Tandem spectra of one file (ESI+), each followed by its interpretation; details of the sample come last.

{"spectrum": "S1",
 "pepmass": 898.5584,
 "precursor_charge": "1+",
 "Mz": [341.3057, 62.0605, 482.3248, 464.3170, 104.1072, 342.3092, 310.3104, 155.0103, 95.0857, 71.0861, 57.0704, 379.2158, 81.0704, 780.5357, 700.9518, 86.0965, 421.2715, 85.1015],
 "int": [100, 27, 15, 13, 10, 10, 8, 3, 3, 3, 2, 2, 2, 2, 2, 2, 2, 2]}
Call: By mass alone: 104.1072 C5H14NO+, 62.0605 C2H8NO+. No confident formula. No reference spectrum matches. Retention time: 411 s.

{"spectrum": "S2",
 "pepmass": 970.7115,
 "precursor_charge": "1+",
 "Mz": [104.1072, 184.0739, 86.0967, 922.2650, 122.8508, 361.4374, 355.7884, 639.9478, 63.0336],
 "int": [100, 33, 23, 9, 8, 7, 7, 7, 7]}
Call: By mass alone: 104.1072 C5H14NO+, 86.0967 C5H12N+. No confident formula. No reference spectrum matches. Retention time: 416 s.

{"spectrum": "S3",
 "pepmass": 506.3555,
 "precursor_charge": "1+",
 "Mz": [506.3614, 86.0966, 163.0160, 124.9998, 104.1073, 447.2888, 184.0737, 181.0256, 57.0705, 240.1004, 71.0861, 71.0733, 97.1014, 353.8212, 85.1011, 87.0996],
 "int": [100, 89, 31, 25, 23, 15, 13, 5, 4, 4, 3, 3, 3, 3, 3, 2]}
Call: By mass alone: 104.1073 C5H14NO+, 86.0966 C5H12N+. No confident formula. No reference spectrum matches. Retention time: 417 s.

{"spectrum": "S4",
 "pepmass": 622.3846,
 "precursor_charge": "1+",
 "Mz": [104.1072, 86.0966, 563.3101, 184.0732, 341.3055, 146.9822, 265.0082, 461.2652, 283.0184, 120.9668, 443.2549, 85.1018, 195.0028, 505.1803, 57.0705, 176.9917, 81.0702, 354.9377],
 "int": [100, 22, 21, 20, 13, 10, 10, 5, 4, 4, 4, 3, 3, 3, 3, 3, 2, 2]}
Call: A weak lead: LPC 24:4, C32H58NO7P, [M+Na]+. (p = 0.64). Retention time: 423 s.
Peak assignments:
- 86.0966: C5H12N+
- 104.1072: C5H14NO+
- 146.9822: C2H5NaO4P+
- 341.3055: C21H41O3+
- 563.3101: C29H49NaO7P+ loss of C3H9N

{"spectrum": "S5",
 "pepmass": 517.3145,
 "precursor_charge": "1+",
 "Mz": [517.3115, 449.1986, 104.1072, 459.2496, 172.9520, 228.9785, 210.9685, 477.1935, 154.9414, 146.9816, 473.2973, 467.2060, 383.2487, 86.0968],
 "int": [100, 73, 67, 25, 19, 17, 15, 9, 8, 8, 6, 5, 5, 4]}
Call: By mass alone: 104.1072 C5H14NO+, 86.0968 C5H12N+. No confident formula. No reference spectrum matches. Retention time: 428 s.

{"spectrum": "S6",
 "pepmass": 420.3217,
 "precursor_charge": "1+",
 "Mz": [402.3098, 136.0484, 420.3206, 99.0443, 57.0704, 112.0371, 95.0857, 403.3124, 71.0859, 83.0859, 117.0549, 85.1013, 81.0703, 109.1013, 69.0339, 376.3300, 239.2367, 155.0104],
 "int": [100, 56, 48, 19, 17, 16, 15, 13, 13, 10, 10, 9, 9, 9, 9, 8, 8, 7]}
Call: By mass alone: 117.0549 C5H9O3+, 109.1013 C8H13+, 99.0443 C5H7O2+, 95.0857 C7H11+, 85.1013 C6H13+, 83.0859 C6H11+, 81.0703 C6H9+, 71.0859 C5H11+, 69.0339 C4H5O+, 57.0704 C4H9+. No confident formula. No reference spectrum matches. Retention time: 431 s.

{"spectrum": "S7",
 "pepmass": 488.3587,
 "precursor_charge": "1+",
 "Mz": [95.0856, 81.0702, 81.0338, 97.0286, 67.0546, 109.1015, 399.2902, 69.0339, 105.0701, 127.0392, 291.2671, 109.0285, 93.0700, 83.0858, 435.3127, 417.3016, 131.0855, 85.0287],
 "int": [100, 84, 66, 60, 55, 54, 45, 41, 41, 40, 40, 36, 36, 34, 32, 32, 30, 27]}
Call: Tentative composition C26H50NO7+. (p = 0.56). Retention time: 434 s.
Peak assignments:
- 67.0546: C5H7+
- 69.0339: C4H5O+
- 81.0338: C5H5O+
- 81.0702: C6H9+
- 83.0858: C6H11+
- 85.0287: C4H5O2+
- 93.0700: C7H9+
- 95.0856: C7H11+
- 97.0286: C5H5O2+
- 105.0701: C8H9+
- 109.0285: C6H5O2+
- 109.1015: C8H13+
- 127.0392: C6H7O3+
- 131.0855: C10H11+
- 399.2902: C26H39O3+ loss of H11NO4
- 417.3016: C26H41O4+ loss of H9NO3
- 435.3127: C26H43O5+ loss of 2 H2O + NH3

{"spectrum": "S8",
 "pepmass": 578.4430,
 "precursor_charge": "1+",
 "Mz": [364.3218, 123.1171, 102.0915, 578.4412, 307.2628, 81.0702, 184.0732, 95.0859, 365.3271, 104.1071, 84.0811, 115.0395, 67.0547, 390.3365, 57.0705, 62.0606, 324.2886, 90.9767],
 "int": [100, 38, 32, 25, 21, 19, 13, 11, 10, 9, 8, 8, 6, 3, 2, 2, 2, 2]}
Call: Tentative composition C34H60NO6+. (p = 0.51). Retention time: 443 s.
Peak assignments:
- 67.0547: C5H7+
- 81.0702: C6H9+
- 84.0811: C5H10N+
- 95.0859: C7H11+
- 102.0915: C5H12NO+
- 104.1071: C5H14NO+
- 115.0395: C5H7O3+
- 123.1171: C9H15+
- 184.0732: C9H12O4+•
- 307.2628: C20H35O2+
- 364.3218: C23H42NO2+
- 578.4412: C34H60NO6+ precursor

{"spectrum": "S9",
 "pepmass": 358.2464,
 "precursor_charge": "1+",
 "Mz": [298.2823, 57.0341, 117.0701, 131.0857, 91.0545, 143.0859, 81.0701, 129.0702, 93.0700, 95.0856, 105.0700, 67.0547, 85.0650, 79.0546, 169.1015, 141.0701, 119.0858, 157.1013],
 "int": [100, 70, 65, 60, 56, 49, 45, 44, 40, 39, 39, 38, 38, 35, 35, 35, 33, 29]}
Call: By mass alone: 157.1013 C12H13+, 143.0859 C11H11+, 141.0701 C11H9+, 131.0857 C10H11+, 129.0702 C10H9+, 119.0858 C9H11+, 117.0701 C9H9+, 105.0700 C8H9+, 95.0856 C7H11+, 93.0700 C7H9+, 91.0545 C7H7+, 85.0650 C5H9O+, 81.0701 C6H9+, 79.0546 C6H7+, 67.0547 C5H7+, 57.0341 C3H5O+. No confident formula. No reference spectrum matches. Retention time: 446 s.

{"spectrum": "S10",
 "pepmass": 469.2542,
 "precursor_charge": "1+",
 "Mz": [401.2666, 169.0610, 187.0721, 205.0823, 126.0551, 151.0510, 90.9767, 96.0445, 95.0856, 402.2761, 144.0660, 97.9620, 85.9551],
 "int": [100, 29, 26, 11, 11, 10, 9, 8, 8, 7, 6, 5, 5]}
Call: Formula candidates: C23H37N2O8+ (score 0.51, explains 79%). Assuming C23H37N2O8+: assigned ions: 205.0823 C7H13N2O5+, 187.0721 C7H11N2O4+, 169.0610 C7H9N2O3+, 151.0510 C7H7N2O2+, 144.0660 C6H10NO3+, 126.0551 C6H8NO2+, 96.0445 C5H6NO+, 95.0856 C7H11+. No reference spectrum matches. Retention time: 446 s.

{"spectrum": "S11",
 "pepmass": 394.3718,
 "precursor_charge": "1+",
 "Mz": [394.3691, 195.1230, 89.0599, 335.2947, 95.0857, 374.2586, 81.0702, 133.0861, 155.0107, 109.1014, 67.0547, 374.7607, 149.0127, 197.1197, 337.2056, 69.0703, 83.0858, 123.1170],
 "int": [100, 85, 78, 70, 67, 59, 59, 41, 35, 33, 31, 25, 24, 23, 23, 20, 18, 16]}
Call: By mass alone: 133.0861 C6H13O3+, 123.1170 C9H15+, 109.1014 C8H13+, 95.0857 C7H11+, 89.0599 C4H9O2+, 83.0858 C6H11+, 81.0702 C6H9+, 69.0703 C5H9+, 67.0547 C5H7+. No confident formula. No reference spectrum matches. Retention time: 447 s.

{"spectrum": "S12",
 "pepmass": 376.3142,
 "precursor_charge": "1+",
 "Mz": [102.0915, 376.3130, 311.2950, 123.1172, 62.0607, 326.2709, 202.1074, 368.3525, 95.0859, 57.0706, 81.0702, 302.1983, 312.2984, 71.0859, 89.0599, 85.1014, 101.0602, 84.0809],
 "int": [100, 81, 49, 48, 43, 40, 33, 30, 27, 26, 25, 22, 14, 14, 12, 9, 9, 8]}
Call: By mass alone: 123.1172 C9H15+, 102.0915 C5H12NO+, 101.0602 C5H9O2+, 95.0859 C7H11+, 89.0599 C4H9O2+, 85.1014 C6H13+, 84.0809 C5H10N+, 81.0702 C6H9+, 71.0859 C5H11+, 62.0607 C2H8NO+, 57.0706 C4H9+. No confident formula. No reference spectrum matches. Retention time: 454 s.

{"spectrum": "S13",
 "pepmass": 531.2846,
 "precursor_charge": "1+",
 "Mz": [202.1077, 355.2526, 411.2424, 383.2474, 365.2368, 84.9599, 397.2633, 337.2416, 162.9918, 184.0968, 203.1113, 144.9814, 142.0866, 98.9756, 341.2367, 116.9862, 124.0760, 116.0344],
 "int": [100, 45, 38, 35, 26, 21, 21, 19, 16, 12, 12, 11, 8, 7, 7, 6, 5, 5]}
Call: Neutral losses: C6H8O6 to 355.2526. By mass alone: 142.0866 C7H12NO2+, 124.0760 C7H10NO+, 116.0344 C4H6NO3+. No confident formula. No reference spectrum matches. Retention time: 454 s.

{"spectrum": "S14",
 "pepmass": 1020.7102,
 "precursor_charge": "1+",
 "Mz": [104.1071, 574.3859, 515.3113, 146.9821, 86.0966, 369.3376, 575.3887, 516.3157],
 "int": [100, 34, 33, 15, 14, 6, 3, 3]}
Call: By mass alone: 104.1071 C5H14NO+, 86.0966 C5H12N+. No confident formula. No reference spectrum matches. Retention time: 456 s.

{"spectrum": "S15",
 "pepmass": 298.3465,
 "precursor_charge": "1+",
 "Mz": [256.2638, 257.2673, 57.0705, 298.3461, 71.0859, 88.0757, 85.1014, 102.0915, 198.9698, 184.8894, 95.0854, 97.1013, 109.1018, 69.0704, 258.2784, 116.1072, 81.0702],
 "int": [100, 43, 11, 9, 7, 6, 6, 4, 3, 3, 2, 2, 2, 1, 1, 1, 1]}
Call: Tentative composition C20H44N+. Much of the strong signal is not assigned to this ion. Retention time: 458 s.
